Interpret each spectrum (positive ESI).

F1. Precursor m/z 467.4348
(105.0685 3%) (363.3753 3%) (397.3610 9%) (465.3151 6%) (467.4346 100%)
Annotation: Tentative composition C32H55N2+. This scan alone may not settle the call. Observed at 9.2 min.

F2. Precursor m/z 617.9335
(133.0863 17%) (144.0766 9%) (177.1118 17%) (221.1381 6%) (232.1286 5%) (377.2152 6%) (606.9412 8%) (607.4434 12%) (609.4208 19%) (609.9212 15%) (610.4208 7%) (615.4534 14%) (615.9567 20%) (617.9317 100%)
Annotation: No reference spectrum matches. No confident formula. By mass alone: 144.0766 C5H10N3O2+, 133.0863 C6H13O3+. Often a marker: 133.0863 (polyethylene glycol unit); isomers are possible. Observed at 9.4 min.

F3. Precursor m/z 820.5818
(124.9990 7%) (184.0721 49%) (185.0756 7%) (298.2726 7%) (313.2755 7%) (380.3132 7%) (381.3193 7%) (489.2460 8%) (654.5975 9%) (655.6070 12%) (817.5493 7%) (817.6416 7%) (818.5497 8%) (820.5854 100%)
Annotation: Tentative composition C47H83NO8P+. This scan alone may not settle the call. Observed at 9.0 min.

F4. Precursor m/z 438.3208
(96.0441 10%)(C5H6NO+) (114.0549 9%)(C5H8NO2+) (121.1021 11%)(C9H13+) (156.0630 12%) (174.0766 21%)(C7H12NO4+) (247.2417 10%)(C18H31+) (265.2517 48%)(C18H33O+) (266.2576 11%) (335.3391 10%) (378.2991 100%)(C23H40NO3+ loss of C2H4O2) (379.3029 44%) (396.3062 27%) (436.3888 12%) (438.3228 38%)(precursor)
Annotation: Tentative composition C25H44NO5+. Observed at 8.8 min.

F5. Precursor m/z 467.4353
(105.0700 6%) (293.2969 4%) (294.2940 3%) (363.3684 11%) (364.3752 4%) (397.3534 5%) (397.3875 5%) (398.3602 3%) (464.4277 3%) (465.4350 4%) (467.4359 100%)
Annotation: Tentative composition C32H55N2+. This scan alone may not settle the call. Observed at 9.6 min.

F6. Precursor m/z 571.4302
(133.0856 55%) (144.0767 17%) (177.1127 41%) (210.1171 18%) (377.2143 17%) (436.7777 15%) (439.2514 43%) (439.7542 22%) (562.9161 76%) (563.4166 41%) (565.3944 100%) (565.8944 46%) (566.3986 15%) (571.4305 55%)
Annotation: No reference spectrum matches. No confident formula. By mass alone: 144.0767 C5H10N3O2+. Observed at 9.5 min.

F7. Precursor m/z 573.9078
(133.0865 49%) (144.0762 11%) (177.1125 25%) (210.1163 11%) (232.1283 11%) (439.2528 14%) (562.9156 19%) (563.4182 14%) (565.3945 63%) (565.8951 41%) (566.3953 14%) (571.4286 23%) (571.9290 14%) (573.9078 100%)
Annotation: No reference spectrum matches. No confident formula. By mass alone: 144.0762 C5H10N3O2+, 133.0865 C6H13O3+. Often a marker: 133.0865 (polyethylene glycol unit); isomers are possible. Observed at 9.5 min.

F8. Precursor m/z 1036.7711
(89.0622 4%) (111.1160 6%)(C8H15+) (117.0902 7%)(C6H13O2+) (133.0863 31%)(C6H13O3+) (134.0882 6%) (177.1124 29%)(C8H17O4+) (221.1398 3%) (253.2909 8%) (313.2719 4%) (353.2251 4%)(C27H29+) (593.3836 4%) (1019.7407 3%) (1033.7490 6%) (1036.7719 100%)(precursor)
Annotation: Tentatively CCCCCCCCCCCCCCCCCCOCCOCCOCCOCCOCCOCCOCCOCCOCCOCCOCCOCCOCCOCCOCCOCCOCCO or a related isomer (C52H106O18, [M+NH4]+). This scan alone may not settle the call. Observed at 9.6 min.
Possible structures for C52H106O18 [M+NH4]+ (probability): CCCCCCCCCCCCCCCCCCOCCOCCOCCOCCOCCOCCOCCOCCOCCOCCOCCOCCOCCOCCOCCOCCOCCO: 0.36 | not listed: 0.64

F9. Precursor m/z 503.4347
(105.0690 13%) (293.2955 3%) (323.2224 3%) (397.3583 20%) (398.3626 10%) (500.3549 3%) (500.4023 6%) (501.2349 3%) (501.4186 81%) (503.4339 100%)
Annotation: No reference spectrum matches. Ranked ion formulas (unconfirmed): C35H55N2+ (score 0.17, explains 45%). Observed at 9.5 min.

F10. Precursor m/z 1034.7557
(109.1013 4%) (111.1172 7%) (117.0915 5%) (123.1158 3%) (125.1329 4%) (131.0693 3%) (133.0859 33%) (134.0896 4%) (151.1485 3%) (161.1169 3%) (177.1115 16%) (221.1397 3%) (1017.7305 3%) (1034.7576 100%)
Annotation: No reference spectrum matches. No confident formula. Losses from the precursor: NH3 to 1017.7305. By mass alone: 151.1485 C11H19+, 133.0859 C6H13O3+, 125.1329 C9H17+, 117.0915 C6H13O2+, 111.1172 C8H15+, 109.1013 C8H13+. Often a marker: 133.0859 (polyethylene glycol unit); isomers are possible. Observed at 8.7 min.

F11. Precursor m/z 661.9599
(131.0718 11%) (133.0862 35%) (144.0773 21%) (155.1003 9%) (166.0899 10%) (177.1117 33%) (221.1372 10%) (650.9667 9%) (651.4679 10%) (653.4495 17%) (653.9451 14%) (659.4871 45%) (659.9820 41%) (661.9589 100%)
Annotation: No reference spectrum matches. No confident formula. By mass alone: 133.0862 C6H13O3+. Often a marker: 133.0862 (polyethylene glycol unit); isomers are possible. Observed at 9.4 min.

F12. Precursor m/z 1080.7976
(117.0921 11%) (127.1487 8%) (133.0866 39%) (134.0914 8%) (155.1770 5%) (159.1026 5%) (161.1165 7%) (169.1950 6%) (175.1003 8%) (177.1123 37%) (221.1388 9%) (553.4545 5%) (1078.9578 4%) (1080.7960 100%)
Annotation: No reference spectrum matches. No confident formula. By mass alone: 169.1950 C12H25+, 133.0866 C6H13O3+, 127.1487 C9H19+. Often a marker: 133.0866 (polyethylene glycol unit); isomers are possible. Observed at 9.6 min.

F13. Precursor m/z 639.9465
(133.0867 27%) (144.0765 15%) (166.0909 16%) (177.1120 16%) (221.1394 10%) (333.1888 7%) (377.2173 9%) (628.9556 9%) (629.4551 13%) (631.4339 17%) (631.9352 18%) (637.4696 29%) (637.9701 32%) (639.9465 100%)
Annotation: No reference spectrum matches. No confident formula. By mass alone: 144.0765 C5H10N3O2+. Observed at 9.4 min.

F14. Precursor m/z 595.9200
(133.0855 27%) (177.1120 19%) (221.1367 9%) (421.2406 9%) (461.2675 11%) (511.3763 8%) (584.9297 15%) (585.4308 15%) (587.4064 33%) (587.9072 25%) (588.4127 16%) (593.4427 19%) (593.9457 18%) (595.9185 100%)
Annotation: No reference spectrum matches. No confident formula. Observed at 9.5 min.

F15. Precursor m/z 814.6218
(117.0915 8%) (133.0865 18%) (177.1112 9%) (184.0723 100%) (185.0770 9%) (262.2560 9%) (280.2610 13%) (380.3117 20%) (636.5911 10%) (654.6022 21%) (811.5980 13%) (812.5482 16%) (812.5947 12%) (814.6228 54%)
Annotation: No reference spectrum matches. No confident formula. By mass alone: 133.0865 C6H13O3+, 117.0915 C6H13O2+. Often a marker: 133.0865 (polyethylene glycol unit); isomers are possible. Observed at 9.0 min.

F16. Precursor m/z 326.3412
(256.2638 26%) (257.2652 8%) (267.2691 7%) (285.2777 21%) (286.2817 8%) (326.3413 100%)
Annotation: [M+H]+ of C21H43NO; probably amylamine-C16:0, CCCCCCCCCCCCCCCC(=O)NCCCCC or a near isomer. Observed at 9.7 min.

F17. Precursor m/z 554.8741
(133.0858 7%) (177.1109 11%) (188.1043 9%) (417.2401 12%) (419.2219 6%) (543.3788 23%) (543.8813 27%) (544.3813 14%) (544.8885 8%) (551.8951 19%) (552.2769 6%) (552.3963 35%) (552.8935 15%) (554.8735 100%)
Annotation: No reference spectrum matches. No confident formula. By mass alone: 133.0858 C6H13O3+. Often a marker: 133.0858 (polyethylene glycol unit); isomers are possible. Observed at 9.6 min.

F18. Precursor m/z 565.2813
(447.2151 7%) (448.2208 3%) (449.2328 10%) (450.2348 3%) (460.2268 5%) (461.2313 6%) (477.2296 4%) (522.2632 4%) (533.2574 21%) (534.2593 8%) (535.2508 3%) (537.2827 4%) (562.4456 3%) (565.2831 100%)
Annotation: C34H37N4O4+; most likely C34H36N4O4 as [M+H]+. No structure assigned. Observed at 8.9 min.

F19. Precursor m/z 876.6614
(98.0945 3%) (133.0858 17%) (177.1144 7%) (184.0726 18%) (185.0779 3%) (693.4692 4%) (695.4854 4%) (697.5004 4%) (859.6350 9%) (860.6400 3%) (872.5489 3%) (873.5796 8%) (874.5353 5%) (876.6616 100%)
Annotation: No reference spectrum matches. No confident formula. Losses from the precursor: NH3 to 859.6350. By mass alone: 133.0858 C6H13O3+. Often a marker: 133.0858 (polyethylene glycol unit); isomers are possible. Observed at 8.7 min.

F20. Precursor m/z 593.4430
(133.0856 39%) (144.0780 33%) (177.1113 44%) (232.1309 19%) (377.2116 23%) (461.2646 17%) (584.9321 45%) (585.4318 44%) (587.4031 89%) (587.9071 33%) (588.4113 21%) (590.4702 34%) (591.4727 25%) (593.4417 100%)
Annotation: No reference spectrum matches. No confident formula. Observed at 9.5 min.

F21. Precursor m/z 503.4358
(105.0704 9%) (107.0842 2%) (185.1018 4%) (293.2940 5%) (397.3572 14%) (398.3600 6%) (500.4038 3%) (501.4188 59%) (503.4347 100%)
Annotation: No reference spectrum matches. Ranked ion formulas (unconfirmed): C35H55N2+ (score 0.76, explains 68%). Assuming C35H55N2+: peaks explained: 397.3572 C27H45N2+, 293.2940 C19H37N2+, 105.0704 C8H9+. Observed at 9.5 min.

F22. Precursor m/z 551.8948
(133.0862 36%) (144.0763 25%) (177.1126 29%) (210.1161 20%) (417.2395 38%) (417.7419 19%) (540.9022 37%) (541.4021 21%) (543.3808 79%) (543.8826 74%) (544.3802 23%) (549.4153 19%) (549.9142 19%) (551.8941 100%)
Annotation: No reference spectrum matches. No confident formula. By mass alone: 144.0763 C5H10N3O2+, 133.0862 C6H13O3+. Often a marker: 133.0862 (polyethylene glycol unit); isomers are possible. Observed at 9.6 min.

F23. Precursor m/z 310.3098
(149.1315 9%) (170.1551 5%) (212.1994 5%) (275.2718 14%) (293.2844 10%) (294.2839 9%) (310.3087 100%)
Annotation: The ion is C20H40NO+. This scan alone may not settle the call. Observed at 9.0 min.

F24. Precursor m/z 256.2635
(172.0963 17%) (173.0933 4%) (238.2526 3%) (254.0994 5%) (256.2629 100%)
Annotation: Tentative composition C16H34NO+. Observed at 9.1 min.

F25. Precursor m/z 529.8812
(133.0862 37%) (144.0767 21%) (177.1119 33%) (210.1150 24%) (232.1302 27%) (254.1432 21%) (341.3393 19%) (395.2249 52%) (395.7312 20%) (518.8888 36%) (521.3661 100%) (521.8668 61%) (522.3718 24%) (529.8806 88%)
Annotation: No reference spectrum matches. No confident formula. By mass alone: 144.0767 C5H10N3O2+, 133.0862 C6H13O3+. Often a marker: 133.0862 (polyethylene glycol unit); isomers are possible. Observed at 9.7 min.

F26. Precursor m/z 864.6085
(157.1013 3%)(C12H13+) (161.1179 7%)(C8H17O3+) (173.1168 4%)(C9H17O3+) (184.0733 44%)(C5H15NO4P+) (185.0739 6%) (683.4661 3%)(C38H68O8P+) (843.5318 6%) (860.4390 3%) (860.6517 4%) (860.6636 13%) (861.6703 13%) (862.5491 9%) (862.6679 3%) (864.6075 100%)(precursor)
Annotation: Tentative composition C49H87NO9P+. Observed at 8.9 min.

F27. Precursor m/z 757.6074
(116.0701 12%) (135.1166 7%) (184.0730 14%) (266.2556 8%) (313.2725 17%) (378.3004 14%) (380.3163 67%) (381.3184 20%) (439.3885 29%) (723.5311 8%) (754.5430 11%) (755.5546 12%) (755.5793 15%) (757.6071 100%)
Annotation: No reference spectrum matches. No confident formula. By mass alone: 135.1166 C10H15+, 116.0701 C5H10NO2+. Observed at 8.8 min.

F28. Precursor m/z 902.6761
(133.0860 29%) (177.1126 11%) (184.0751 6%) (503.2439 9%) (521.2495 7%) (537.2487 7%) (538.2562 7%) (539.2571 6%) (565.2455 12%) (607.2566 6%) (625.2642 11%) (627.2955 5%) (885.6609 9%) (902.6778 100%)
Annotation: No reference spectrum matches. No confident formula. By mass alone: 133.0860 C6H13O3+. Often a marker: 133.0860 (polyethylene glycol unit); isomers are possible. Observed at 8.9 min.

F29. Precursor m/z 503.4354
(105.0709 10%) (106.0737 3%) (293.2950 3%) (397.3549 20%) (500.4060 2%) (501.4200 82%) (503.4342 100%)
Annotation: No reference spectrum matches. Ranked ion formulas (unconfirmed): C35H55N2+ (score 0.21, explains 44%). Observed at 9.4 min.

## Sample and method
Species: Cyanobacteria
Mass spectrometer: maXis
Title: Cyanobacteria Plate 32 33 34
